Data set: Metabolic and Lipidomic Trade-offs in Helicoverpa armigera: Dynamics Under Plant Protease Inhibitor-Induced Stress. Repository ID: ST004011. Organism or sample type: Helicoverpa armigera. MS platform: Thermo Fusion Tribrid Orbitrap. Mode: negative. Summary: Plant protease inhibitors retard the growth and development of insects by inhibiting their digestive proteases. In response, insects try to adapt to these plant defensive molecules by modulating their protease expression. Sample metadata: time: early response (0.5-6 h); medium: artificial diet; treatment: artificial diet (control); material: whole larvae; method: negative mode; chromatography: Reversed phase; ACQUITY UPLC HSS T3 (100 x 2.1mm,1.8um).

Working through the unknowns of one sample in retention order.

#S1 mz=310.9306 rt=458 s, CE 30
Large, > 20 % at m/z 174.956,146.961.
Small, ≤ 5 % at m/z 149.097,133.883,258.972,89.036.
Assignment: Likely inorganic or metal-containing ion. The spectrum may be mixed.

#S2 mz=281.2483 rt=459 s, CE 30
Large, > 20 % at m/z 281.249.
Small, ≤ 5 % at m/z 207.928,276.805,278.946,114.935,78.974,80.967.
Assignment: Tentative composition C18H33O2-. Possibly formed in the source.

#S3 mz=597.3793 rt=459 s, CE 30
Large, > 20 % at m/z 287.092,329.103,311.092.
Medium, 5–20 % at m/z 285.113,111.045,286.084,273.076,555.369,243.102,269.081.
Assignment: Tentative composition C36H53O7-.
Peaks:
111.045 C6H7O2-
243.102 C15H15O3-
269.081 C16H13O4-
273.076 C15H13O5-
285.113 C17H17O4-
286.084 C16H14O5-•
287.092 C16H15O5-
311.092 C18H15O5-
329.103 C18H17O6-
555.369 C34H51O6-

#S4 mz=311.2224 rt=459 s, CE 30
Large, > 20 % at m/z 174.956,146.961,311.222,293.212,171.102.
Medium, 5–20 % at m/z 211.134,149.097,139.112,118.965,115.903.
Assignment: Tentative composition C18H31O4-.

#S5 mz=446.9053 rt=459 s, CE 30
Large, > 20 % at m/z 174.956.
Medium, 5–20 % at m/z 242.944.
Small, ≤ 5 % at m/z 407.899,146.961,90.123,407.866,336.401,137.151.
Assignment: Likely inorganic or metal-containing ion. This scan alone may not settle the call.

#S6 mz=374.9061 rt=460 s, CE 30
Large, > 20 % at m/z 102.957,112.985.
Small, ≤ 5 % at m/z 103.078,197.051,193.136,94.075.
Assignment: Likely inorganic or metal-containing ion.

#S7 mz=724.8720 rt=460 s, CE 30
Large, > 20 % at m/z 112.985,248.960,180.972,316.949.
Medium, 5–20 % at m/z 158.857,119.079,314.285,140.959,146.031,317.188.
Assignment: Probably not a sample metabolite as such: salt cluster ion, C11H7O18F6Na8-.

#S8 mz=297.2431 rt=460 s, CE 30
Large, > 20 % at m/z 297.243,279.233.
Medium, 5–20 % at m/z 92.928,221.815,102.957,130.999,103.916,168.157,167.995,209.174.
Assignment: The ion is C18H33O3-.

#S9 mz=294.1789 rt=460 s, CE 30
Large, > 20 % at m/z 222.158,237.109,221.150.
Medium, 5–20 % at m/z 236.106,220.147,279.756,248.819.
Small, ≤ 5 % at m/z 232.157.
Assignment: The ion is C17H25O4-. What was isolated is the M+1 isotope of that ion.

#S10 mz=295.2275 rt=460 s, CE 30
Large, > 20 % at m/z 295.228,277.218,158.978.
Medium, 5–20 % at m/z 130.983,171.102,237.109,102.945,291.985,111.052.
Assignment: The ion is C18H31O3-.

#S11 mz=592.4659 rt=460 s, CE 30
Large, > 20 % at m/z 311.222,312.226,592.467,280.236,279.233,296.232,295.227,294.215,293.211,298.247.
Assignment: Tentative composition C36H63O6-. What was isolated is the M+1 isotope of that ion.

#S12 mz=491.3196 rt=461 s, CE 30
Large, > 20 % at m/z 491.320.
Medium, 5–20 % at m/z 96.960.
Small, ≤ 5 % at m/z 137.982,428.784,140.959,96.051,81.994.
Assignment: [M-H]- of C29H48O4S; probably CCC(C=CC(C)C1CCC2C3CC=C4CC(OS(=O)(=O)O)CCC4(C)C3CCC12C)C(C)C or a near isomer. Class: Steroids and steroid derivatives.
Peaks:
96.960 HO4S-
491.320 precursor
Chance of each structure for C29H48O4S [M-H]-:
CCC(C=CC(C)C1CCC2C3CC=C4CC(OS(=O)(=O)O)CCC4(C)C3CCC12C)C(C)C (0.28)
Hymenosulfate, CC(=CC(C)C1CCC2C3CC=C4CC(OS(=O)(=O)O)CCC4(C)C3CCC12C)C(C)C(C)C (0.11)
C=C(C)C(C)C(C)CC(C)C1CCC2C3CC=C4CC(OS(=O)(=O)O)CCC4(C)C3CCC12C (0.11)
C=C(C)C(C)C=CC(C)C1CCC2(C)C3CCC4CC(OS(=O)(=O)O)CCC4(C)C3CCC12C (0.03)
none of these (0.47)

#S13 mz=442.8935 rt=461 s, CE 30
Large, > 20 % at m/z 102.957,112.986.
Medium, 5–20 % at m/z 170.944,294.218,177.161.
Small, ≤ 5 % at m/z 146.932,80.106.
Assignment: Likely inorganic or metal-containing ion.

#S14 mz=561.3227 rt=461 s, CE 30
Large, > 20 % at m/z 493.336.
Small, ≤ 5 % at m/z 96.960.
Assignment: Tentatively beta-Sitosteryl sulfate, CCC(CCC(C)C1CCC2C3CC=C4CC(OS(=O)(=O)O)CCC4(C)C3CCC12C)C(C)C or a related isomer (C29H50O4S, [M-H+HCOONa]-). This ion alone may not settle the call.

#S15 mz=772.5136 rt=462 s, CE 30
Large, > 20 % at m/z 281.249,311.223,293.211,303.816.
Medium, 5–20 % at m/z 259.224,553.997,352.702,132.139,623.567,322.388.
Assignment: Tentatively the lipid PE 36:3;O2 (C41H76NO10P, [M-H]-).
Peaks:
132.139 C7H18NO-
281.249 C18H33O2-
293.211 C18H29O3-
311.223 C18H31O4-

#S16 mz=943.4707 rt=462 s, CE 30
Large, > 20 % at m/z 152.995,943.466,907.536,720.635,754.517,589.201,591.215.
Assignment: Tentatively CCC=CC=CC=CCCCCCCCCCC(=O)OCC(O)COP(=O)(O)OCC(O)COP(=O)(O)OCC(O)COC(=O)CCCCCCCCC=CC=CCCCCC or a related isomer (C45H80O15P2, [M+Na-2H]-). This ion alone may not settle the call.

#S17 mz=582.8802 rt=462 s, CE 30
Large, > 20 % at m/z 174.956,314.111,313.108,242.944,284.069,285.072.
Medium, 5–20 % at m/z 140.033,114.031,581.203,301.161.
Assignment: Likely inorganic or metal-containing ion. This scan alone may not settle the call.

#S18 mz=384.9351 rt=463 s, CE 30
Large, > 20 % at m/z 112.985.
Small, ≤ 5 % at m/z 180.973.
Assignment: Likely inorganic or metal-containing ion.

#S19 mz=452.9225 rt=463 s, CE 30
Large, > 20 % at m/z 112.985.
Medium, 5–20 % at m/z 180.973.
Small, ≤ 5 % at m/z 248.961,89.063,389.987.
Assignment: Likely inorganic or metal-containing ion.

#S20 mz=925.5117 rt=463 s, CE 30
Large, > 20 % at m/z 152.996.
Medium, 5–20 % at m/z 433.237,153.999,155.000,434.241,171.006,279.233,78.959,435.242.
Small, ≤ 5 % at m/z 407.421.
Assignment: DLCL 36:4, CCCCCC=CC=CCCCCCCCCC(=O)OCC(O)COP(=O)(O)OCC(O)COP(=O)(O)OCC(O)COC(=O)CCCCCCCCC=CC=CCCCCC or a close isomer (C45H82O15P2, [M-H]-). Class: Glycerophospholipids. What was isolated is the M+2 isotope of that ion.

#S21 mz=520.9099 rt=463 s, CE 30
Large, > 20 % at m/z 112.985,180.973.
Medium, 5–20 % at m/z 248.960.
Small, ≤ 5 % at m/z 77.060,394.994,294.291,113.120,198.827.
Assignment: Likely inorganic or metal-containing ion.

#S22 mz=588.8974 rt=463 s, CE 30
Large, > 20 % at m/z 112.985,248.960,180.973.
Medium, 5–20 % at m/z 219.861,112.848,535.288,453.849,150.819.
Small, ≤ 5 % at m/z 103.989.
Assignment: Likely inorganic or metal-containing ion.

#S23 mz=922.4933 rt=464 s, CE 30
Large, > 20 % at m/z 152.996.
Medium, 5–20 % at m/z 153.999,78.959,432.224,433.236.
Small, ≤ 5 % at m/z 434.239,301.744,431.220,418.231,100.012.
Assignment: Tentatively CCC=CC=CC=CCCCCCCCCCC(=O)OCC(O)COP(=O)(O)OCC(O)COP(=O)(O)OCC(O)COC(=O)CCCCCCCCC=CC=CCCCCC or a related isomer (C45H80O15P2, [M-H]-). What was isolated is the M+1 isotope of that ion.

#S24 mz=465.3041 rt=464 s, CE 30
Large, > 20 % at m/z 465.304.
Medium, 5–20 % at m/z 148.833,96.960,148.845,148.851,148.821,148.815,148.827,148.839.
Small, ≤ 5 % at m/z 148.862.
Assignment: The ion is C27H45O4S-.

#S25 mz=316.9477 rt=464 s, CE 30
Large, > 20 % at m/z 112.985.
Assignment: Likely inorganic or metal-containing ion.

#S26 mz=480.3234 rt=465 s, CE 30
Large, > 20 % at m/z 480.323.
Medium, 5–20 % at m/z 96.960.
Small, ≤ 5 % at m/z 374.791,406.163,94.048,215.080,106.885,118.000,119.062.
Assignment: Tentative composition C28H47O4S-. What was isolated is the M+1 isotope of that ion.

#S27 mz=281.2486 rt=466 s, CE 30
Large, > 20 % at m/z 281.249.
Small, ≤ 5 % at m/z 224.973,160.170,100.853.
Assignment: Tentative composition C18H33O2-. Possibly formed in the source.

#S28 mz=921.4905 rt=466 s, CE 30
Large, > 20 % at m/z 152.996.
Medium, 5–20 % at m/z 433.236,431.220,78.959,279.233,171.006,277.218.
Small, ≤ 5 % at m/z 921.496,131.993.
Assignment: Tentatively CCC=CC=CC=CCCCCCCCCCC(=O)OCC(O)COP(=O)(O)OCC(O)COP(=O)(O)OCC(O)COC(=O)CCCCCCCCC=CC=CCCCCC or a related isomer (C45H80O15P2, [M-H]-).
Peaks:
78.959 O3P-
152.996 C3H6O5P-
171.006 C3H8O6P-
277.218 C18H29O2-
279.233 C18H31O2-
921.496 precursor
Chance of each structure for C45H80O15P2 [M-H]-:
CCC=CC=CC=CCCCCCCCCCC(=O)OCC(O)COP(=O)(O)OCC(O)COP(=O)(O)OCC(O)COC(=O)CCCCCCCCC=CC=CCCCCC (0.42)
none of these (0.58)

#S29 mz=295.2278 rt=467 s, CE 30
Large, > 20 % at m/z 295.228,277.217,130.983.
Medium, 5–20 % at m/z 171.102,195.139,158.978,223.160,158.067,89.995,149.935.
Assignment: The ion is C18H31O3-.

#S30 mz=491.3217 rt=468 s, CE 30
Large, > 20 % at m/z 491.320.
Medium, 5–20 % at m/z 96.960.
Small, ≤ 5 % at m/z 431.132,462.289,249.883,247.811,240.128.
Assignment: Tentatively CCC(C=CC(C)C1CCC2C3CC=C4CC(OS(=O)(=O)O)CCC4(C)C3CCC12C)C(C)C or a related isomer (C29H48O4S, [M-H]-).
Peaks:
96.960 HO4S-
491.320 precursor
Chance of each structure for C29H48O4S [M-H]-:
CCC(C=CC(C)C1CCC2C3CC=C4CC(OS(=O)(=O)O)CCC4(C)C3CCC12C)C(C)C (0.30)
Hymenosulfate, CC(=CC(C)C1CCC2C3CC=C4CC(OS(=O)(=O)O)CCC4(C)C3CCC12C)C(C)C(C)C (0.07)
C=C(C)C(C)C(C)CC(C)C1CCC2C3CC=C4CC(OS(=O)(=O)O)CCC4(C)C3CCC12C (0.07)
none of these (0.56)

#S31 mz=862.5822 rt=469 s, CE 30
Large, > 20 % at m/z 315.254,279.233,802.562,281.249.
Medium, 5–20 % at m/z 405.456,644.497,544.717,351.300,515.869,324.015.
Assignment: Tentatively the lipid PC 36:2;O2 (C44H84NO10P, [M+HCOO]-).
Peaks:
279.233 C18H31O2-
281.249 C18H33O2-
315.254 C18H35O4-
802.562 C43H81NO10P-

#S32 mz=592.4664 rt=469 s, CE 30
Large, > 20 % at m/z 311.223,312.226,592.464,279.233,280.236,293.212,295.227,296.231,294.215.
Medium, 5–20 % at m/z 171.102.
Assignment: The ion is C36H63O6-. What was isolated is the M+1 isotope of that ion.

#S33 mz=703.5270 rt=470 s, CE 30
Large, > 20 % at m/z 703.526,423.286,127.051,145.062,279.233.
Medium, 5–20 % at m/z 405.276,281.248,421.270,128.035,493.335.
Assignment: Tentative composition C41H71N2O7-.
Peaks:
127.051 C5H7N2O2-
128.035 C5H6NO3-
145.062 C5H9N2O3-
279.233 C18H31O2-
281.248 C18H33O2-
405.276 C23H37N2O4-
421.270 C23H37N2O5-
423.286 C23H39N2O5-
703.526 precursor

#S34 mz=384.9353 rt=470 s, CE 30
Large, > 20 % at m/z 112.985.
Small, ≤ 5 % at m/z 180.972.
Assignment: Likely inorganic or metal-containing ion.
